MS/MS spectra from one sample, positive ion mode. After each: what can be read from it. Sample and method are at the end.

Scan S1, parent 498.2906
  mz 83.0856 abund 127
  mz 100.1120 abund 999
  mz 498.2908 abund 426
Small ions: 100.1120 C6H14N+, 83.0856 C6H11+. Formula candidates: C22H44NO11+ (83% of fragment height). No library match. CE 30.

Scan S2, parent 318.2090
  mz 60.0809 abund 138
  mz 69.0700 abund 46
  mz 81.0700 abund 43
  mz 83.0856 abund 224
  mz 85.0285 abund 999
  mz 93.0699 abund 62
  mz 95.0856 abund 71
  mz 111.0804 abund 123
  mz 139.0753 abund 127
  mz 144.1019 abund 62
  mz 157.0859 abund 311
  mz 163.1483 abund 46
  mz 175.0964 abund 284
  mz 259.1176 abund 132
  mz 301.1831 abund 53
Tentative composition C16H32NO3S+. This spectrum alone may not be enough to confirm it. (p = 0.63). CE 30.
Fragment ions: 301.1831 C16H29O3S+ loss of NH3 | 163.1483 C12H19+ | 157.0859 C8H13O3+ | 139.0753 C8H11O2+ | 111.0804 C7H11O+ | 95.0856 C7H11+ | 93.0699 C7H9+ | 85.0285 C4H5O2+ | 83.0856 C6H11+ | 81.0700 C6H9+ | 69.0700 C5H9+

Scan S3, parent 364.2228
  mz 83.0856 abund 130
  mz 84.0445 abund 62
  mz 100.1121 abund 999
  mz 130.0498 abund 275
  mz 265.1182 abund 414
Tentative composition C19H30N3O4+. (p = 0.70). CE 30.
Fragment ions: 265.1182 C13H17N2O4+ loss of C6H13N | 130.0498 C5H8NO3+ | 100.1121 C6H14N+ | 84.0445 C4H6NO+ | 83.0856 C6H11+

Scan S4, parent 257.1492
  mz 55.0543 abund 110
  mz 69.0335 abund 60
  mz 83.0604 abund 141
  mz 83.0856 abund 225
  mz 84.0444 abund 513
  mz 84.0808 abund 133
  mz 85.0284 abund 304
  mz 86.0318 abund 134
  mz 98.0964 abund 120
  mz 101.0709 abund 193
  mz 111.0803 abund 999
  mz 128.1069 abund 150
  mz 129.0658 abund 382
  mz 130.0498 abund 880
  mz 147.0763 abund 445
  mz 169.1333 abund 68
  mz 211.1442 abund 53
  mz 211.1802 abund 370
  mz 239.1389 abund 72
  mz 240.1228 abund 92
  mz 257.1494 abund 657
Ion C12H21N2O4+, likely [M+H]+ of C12H20N2O4; structure open. (p = 0.72). CE 30.
Ranked candidates for C12H20N2O4 [M+H]+: N(2)-[(2E)-3-methylhex-2-enoyl]-glutamine, CCCC(C)=CC(=O)NC(CCC(N)=O)C(=O)O, p=17% | 5-amino-2-(hept-2-enoylamino)-5-oxopentanoic acid, CCCCC=CC(=O)NC(CCC(N)=O)C(=O)O (in silico), p=6% | something else, p=77%
Fragment ions: 257.1494 C12H21N2O4+ precursor | 240.1228 C12H18NO4+ loss of NH3 | 239.1389 C12H19N2O3+ loss of H2O | 211.1442 C11H19N2O2+ loss of CH2O2 | 169.1333 C9H17N2O+ loss of C3H4O3 | 147.0763 C5H11N2O3+ | 130.0498 C5H8NO3+ | 129.0658 C5H9N2O2+ | 128.1069 C7H14NO+ | 111.0803 C7H11O+ | 101.0709 C4H9N2O+ | 98.0964 C6H12N+ | 85.0284 C4H5O2+ | 84.0808 C5H10N+ | 84.0444 C4H6NO+ | 83.0856 C6H11+ | 83.0604 C4H7N2+ | 69.0335 C4H5O+ | 55.0543 C4H7+

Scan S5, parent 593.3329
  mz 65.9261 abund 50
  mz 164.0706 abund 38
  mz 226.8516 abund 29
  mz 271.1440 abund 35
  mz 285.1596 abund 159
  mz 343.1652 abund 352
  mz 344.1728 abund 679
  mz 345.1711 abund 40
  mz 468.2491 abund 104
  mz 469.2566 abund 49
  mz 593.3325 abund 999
Ion C33H45N4O6+, likely [M+H]+ of C33H44N4O6; structure open. Class: Tetrapyrroles and derivatives. (p = 0.73). CE 30.
Ranked candidates for C33H44N4O6 [M+H]+: CCC1=C(C)C(CC2=NC(=Cc3[nH]c(CC4NC(=O)C(C)C4CC)c(C)c3CCC(=O)O)C(CCC(=O)O)=C2C)NC1=O (in silico), p=17% | something else, p=83%
Fragment ions: 593.3325 C33H45N4O6+ precursor | 468.2491 C26H34N3O5+ | 344.1728 C19H24N2O4+• | 343.1652 C19H23N2O4+ | 285.1596 C17H21N2O2+ | 271.1440 C16H19N2O2+ | 164.0706 C9H10NO2+

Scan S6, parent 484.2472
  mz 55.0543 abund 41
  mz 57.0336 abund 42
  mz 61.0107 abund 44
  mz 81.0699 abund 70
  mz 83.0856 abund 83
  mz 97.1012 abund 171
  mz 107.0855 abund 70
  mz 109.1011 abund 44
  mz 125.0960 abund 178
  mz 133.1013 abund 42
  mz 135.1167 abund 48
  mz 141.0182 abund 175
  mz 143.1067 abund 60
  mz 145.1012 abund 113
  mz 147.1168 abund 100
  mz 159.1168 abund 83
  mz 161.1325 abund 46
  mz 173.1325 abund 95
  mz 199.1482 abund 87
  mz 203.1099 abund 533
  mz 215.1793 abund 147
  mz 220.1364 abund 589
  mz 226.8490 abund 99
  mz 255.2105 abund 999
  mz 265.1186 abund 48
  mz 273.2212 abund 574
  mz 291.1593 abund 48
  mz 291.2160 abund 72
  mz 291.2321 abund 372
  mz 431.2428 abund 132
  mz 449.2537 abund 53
Formula candidates: C23H38N3O6S+ (92% of fragment height). The first would be C23H37N3O6S as [M+H]+. If C23H38N3O6S+: peaks explained: 291.2321 C19H31O2+, 291.2160 C15H31O5+, 291.1593 C17H23O4+, 273.2212 C19H29O+, 265.1186 C13H17N2O4+, 255.2105 C19H27+, 220.1364 C10H22NO2S+, 215.1793 C16H23+, 203.1099 C10H19O2S+, 199.1482 C15H19+, 173.1325 C13H17+, 161.1325 C12H17+, 159.1168 C12H15+, 147.1168 C11H15+, 145.1012 C11H13+, 143.1067 C8H15O2+, 141.0182 C6H5O4+, 135.1167 C10H15+, 133.1013 C10H13+, 125.0960 C8H13O+, 109.1011 C8H13+, 107.0855 C8H11+, 97.1012 C7H13+, 83.0856 C6H11+, 81.0699 C6H9+, 61.0107 C2H5S+, 57.0336 C3H5O+, 55.0543 C4H7+. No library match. CE 30.

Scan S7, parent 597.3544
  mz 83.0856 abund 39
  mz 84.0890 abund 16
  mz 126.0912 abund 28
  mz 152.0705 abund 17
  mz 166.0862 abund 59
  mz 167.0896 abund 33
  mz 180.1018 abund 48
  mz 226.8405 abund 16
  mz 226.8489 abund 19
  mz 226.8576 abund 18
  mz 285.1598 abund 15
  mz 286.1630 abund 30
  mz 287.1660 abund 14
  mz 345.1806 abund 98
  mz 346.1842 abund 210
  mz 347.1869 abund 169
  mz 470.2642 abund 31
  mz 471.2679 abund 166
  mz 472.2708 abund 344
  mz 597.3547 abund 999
Small ions: 166.0862 C9H12NO2+, 152.0705 C8H10NO2+, 126.0912 C7H12NO+, 83.0856 C6H11+. No formula scored well. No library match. CE 30.

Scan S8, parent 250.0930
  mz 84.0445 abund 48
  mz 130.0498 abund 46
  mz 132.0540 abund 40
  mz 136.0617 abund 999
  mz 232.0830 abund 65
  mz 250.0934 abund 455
Ion formula C10H12N5O3+; adduct and structure open. (p = 1.00). CE 30.
Ranked candidates: Adenosine, Nc1ncnc2c1ncn2C1OC(CO)C(O)C1O as [M+H-H2O]+, p=30% | Nc1ncnc2c1ncn2C1OC(CO)=CC1O as [M+H]+, p=7% | 5-(6-aminopurin-9-yl)-3-hydroxyoxolane-2-carbaldehyde, Nc1ncnc2c1ncn2C1CC(O)C(C=O)O1 as [M+H]+, p=5% | something else, p=58%
Fragment ions: 250.0934 C10H12N5O3+ precursor | 232.0830 C10H10N5O2+ loss of H2O | 136.0617 C5H6N5+ | 130.0498 C5H8NO3+ | 84.0445 C4H6NO+

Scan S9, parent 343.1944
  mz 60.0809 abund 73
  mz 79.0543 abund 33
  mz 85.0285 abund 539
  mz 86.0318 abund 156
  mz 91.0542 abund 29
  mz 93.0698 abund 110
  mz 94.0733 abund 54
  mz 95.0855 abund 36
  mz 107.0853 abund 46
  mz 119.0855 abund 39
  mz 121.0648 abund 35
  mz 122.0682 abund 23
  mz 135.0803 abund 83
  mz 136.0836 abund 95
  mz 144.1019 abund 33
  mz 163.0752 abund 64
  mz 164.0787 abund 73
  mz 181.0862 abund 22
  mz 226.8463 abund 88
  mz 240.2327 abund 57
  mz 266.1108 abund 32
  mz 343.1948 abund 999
Tentatively the lipid CAR 10:3;O2 (C17H27NO6, [M+H]+). What was isolated is the M+1 isotope of that ion. (p = 0.77). CE 30.

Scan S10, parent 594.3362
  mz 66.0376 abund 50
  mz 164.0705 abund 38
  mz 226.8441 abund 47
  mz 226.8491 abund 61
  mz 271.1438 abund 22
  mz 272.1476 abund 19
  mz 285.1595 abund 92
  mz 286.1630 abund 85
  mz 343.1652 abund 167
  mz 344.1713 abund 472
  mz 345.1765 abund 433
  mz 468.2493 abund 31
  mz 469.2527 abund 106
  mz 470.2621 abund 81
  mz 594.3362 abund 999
Tentative composition C33H45N4O6+. What was isolated is the M+1 isotope of that ion. (p = 0.73). CE 30.

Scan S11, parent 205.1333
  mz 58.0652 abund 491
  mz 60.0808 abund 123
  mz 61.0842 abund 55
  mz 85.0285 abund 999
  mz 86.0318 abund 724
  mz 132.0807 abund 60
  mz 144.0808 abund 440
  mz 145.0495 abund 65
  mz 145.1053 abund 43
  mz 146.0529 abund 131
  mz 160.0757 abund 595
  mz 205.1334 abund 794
Losses from the precursor: C2H7N to 160.0757. Small ions: 144.0808 C10H10N+, 132.0807 C9H10N+, 60.0808 C3H10N+, 58.0652 C3H8N+. No formula scored well. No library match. CE 30.

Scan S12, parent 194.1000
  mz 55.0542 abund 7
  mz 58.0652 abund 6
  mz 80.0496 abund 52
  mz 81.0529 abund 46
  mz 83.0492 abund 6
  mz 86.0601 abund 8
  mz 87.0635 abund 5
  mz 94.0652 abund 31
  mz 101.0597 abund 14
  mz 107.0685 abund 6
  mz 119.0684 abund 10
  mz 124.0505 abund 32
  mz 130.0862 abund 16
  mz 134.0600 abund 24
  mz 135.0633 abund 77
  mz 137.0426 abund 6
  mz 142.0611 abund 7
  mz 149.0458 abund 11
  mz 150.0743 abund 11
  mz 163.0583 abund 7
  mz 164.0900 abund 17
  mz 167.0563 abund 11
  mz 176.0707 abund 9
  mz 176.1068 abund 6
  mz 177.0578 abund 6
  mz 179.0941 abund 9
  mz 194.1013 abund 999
Ion formula C10H13N2O2+; adduct and structure open. What was isolated is the M+1 isotope of that ion. CE 30.

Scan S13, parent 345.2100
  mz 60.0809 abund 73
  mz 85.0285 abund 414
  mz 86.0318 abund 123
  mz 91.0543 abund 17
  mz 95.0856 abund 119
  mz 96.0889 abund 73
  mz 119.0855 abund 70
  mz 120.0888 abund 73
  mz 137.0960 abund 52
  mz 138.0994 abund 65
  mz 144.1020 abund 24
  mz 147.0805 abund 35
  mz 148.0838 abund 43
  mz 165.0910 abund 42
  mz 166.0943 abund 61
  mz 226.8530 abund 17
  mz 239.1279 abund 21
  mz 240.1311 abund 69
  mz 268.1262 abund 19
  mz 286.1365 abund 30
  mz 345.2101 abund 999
Likely the lipid CAR 10:2;O2 (C17H29NO6, [M+H]+). What was isolated is the M+1 isotope of that ion. (p = 0.79). CE 30.

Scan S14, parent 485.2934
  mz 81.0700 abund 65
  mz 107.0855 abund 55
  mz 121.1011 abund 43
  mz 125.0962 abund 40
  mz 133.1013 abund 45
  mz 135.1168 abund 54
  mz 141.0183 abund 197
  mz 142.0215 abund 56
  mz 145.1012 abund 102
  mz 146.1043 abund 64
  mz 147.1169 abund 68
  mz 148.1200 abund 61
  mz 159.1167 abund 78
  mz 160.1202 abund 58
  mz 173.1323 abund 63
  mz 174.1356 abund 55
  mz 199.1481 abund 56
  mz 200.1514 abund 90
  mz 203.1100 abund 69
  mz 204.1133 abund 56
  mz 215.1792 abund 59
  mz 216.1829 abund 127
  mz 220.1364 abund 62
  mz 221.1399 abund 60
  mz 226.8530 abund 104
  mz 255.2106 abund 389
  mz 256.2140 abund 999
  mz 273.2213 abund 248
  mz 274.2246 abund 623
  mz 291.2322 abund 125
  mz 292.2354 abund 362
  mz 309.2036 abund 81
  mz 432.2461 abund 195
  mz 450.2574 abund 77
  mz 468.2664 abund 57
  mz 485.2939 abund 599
Ion formula C25H42NO8+; adduct and structure open. What was isolated is the M+1 isotope of that ion. CE 30.

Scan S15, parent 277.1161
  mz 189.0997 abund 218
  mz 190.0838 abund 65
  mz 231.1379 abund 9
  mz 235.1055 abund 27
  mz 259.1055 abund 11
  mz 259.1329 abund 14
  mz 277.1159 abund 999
Tentative composition C12H18N2NaO4+. (p = 0.71). CE 30.
Fragment ions: 277.1159 C12H18N2NaO4+ precursor | 259.1055 C12H16N2NaO3+ loss of H2O | 235.1055 C10H16N2NaO3+ loss of C2H2O | 190.0838 C9H13NNaO2+ loss of C3H5NO2 | 189.0997 C9H14N2NaO+ loss of C3H4O3
